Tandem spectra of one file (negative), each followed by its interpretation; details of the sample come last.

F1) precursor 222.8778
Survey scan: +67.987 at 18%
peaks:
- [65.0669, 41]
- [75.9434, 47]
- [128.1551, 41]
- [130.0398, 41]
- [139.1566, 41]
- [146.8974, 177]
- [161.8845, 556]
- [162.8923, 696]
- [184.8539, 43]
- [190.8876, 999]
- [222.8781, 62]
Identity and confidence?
Reads as inorganic or metal-containing ion. Elutes at 1128 s. Collision energy 21.5.

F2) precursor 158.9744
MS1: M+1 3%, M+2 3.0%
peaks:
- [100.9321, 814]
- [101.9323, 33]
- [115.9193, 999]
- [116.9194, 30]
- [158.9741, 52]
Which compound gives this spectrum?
Reads as inorganic or metal-containing ion. Elutes at 1130 s. Collision energy 21.5.

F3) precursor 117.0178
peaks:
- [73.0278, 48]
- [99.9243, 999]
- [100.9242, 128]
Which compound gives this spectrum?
Reads as inorganic or metal-containing ion. This scan alone may not settle the call. The spectrum may be mixed. Elutes at 1126 s. Collision energy 21.5.

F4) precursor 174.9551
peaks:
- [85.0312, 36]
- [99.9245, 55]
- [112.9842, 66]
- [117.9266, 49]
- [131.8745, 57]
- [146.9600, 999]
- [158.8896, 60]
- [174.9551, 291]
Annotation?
Reads as inorganic or metal-containing ion. This scan alone may not settle the call. Elutes at 1129 s. Collision energy 21.5.

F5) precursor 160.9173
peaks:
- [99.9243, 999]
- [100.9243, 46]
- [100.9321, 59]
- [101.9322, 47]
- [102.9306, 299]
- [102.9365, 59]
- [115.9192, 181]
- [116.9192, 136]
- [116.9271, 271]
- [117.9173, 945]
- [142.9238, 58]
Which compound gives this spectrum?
Reads as inorganic or metal-containing ion. The spectrum may be mixed. Elutes at 1129 s. Collision energy 21.5.

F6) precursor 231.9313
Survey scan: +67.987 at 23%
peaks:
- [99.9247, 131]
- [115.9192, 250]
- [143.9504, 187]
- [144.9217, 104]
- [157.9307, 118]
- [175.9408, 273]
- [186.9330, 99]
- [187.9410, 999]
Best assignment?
Reads as inorganic or metal-containing ion. Elutes at 1130 s. Collision energy 21.5.

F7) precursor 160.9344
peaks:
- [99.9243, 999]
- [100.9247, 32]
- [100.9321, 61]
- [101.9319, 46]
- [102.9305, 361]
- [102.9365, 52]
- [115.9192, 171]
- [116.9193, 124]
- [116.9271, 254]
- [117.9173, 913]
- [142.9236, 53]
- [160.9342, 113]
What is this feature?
Reads as inorganic or metal-containing ion. The spectrum may be mixed. Elutes at 1128 s. Collision energy 21.5.

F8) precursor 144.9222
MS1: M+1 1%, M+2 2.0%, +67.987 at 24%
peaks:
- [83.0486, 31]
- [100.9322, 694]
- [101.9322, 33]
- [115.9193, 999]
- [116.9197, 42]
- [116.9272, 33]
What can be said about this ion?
Reads as inorganic or metal-containing ion. Elutes at 1124 s. Collision energy 21.5.

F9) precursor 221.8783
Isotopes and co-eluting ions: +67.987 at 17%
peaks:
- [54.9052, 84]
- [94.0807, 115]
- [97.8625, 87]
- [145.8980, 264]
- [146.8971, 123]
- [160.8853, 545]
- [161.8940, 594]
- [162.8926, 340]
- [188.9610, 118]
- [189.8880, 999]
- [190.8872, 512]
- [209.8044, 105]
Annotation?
Reads as inorganic or metal-containing ion. Elutes at 1124 s. Collision energy 21.5.

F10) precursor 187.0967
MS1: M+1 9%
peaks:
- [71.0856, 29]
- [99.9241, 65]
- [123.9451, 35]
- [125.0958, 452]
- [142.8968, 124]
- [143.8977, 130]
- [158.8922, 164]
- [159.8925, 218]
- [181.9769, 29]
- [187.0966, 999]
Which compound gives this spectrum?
Reads as inorganic or metal-containing ion. This scan alone may not settle the call. Elutes at 1125 s. Collision energy 21.5.

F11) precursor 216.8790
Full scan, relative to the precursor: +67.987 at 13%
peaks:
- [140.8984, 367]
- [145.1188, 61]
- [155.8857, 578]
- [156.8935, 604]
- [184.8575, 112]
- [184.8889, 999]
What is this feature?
Reads as inorganic or metal-containing ion. Elutes at 1125 s. Collision energy 21.5.

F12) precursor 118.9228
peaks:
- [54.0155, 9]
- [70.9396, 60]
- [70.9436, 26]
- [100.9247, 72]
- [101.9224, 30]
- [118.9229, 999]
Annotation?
Reads as inorganic or metal-containing ion. Elutes at 1128 s. Collision energy 21.5.

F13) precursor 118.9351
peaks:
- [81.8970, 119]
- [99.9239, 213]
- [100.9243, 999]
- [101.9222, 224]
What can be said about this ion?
Reads as inorganic or metal-containing ion. This scan alone may not settle the call. The spectrum may be mixed. Elutes at 1129 s. Collision energy 21.5.

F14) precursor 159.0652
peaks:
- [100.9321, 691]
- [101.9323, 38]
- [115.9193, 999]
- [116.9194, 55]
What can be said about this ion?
Reads as inorganic or metal-containing ion. The spectrum may be mixed. Elutes at 1123 s. Collision energy 21.5.

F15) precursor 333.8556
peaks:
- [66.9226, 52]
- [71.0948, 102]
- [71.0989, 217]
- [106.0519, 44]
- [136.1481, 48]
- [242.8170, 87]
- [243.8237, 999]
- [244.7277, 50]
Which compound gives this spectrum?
Reads as inorganic or metal-containing ion. This scan alone may not settle the call. Elutes at 1130 s. Collision energy 21.5.

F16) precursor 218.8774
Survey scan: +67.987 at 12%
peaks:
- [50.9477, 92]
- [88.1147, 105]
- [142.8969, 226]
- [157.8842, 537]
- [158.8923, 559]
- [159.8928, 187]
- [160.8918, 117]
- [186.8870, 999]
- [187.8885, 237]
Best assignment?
Reads as inorganic or metal-containing ion. Elutes at 1126 s. Collision energy 21.5.

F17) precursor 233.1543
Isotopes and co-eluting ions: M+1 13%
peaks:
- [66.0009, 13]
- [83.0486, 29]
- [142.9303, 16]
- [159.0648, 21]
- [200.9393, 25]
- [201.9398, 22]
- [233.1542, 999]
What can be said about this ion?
Reads as inorganic or metal-containing ion. This scan alone may not settle the call. Elutes at 1131 s. Collision energy 21.5.

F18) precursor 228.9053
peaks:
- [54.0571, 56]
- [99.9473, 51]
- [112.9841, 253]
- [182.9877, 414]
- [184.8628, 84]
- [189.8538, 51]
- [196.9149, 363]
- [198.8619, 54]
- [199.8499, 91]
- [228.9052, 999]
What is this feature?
Reads as inorganic or metal-containing ion. Elutes at 1128 s. Collision energy 21.5.

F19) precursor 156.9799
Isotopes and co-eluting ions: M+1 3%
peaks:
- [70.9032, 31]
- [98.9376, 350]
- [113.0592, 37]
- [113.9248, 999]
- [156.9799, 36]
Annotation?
Reads as inorganic or metal-containing ion. Elutes at 1125 s. Collision energy 21.5.

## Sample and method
Species: Solanum lycopersicum
MS platform: Thermo Q Exactive Plus Orbitrap
Study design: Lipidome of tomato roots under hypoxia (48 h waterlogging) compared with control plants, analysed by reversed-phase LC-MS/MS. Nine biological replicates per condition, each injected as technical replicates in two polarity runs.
Sample metadata: method: C30 reversed phase, negative mode; extract: isopropanol/chloroform/methanol lipid extraction; strain: Moneymaker; material: roots; treatment: control (no waterlogging)
Dataset: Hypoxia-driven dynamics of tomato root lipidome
